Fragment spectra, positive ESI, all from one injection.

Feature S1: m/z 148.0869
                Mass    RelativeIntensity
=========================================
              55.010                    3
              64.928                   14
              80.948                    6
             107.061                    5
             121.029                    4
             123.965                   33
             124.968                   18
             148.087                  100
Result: Ion formula probably C8H10N3+. tR 9.1 min.

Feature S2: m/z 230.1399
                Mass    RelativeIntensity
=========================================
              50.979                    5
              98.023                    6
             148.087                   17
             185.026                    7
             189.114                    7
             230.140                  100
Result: Ion formula probably C12H16N5+. tR 9.2 min.
Peak assignments: 230.140 precursor; 189.114 C10H13N4+ (loss of C2H3N); 148.087 C8H10N3+ (loss of C4H6N2)

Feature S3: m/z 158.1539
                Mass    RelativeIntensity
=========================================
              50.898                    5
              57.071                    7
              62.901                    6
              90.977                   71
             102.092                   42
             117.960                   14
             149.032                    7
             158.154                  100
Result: Likely formula C9H19NO ([M+H]+, ion C9H20NO+). tR 9.2 min.

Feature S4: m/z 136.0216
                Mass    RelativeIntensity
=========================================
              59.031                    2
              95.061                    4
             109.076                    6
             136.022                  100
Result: Ion formula probably C7H6NS+. This scan alone may not settle the call. tR 9.4 min.

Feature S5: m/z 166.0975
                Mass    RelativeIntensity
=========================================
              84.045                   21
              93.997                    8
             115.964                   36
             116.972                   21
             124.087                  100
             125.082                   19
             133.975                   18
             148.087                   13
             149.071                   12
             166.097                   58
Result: Likely formula C8H11N3O ([M+H]+, ion C8H12N3O+). This scan alone may not settle the call. tR 9.4 min.
Peak assignments: 166.097 precursor; 149.071 C8H9N2O+ (loss of NH3); 148.087 C8H10N3+ (loss of H2O); 124.087 C6H10N3+ (loss of C2H2O); 84.045 C4H6NO+ (loss of C4H6N2)

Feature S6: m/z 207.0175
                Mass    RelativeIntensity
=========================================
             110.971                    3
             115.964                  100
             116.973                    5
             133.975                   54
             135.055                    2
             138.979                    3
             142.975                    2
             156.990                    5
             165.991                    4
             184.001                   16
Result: Likely inorganic or metal-containing ion. This scan alone may not settle the call. tR 9.6 min.

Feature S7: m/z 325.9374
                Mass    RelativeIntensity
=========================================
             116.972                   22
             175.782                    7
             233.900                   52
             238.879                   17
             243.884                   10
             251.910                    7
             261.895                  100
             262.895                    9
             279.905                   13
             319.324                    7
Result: Likely inorganic or metal-containing ion. tR 9.6 min.

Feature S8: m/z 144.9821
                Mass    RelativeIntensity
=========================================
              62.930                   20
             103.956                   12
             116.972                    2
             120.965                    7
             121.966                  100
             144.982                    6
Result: Likely inorganic or metal-containing ion. tR 9.7 min.

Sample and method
MS platform: Q Exactive
Study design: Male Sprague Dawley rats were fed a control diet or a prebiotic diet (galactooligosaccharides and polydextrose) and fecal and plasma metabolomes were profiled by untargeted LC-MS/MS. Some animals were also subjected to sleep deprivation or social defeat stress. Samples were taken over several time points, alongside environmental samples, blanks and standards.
Run type: blank
Method: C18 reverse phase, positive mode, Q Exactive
Study: ONR Primary - Stool and Plasma
Keywords: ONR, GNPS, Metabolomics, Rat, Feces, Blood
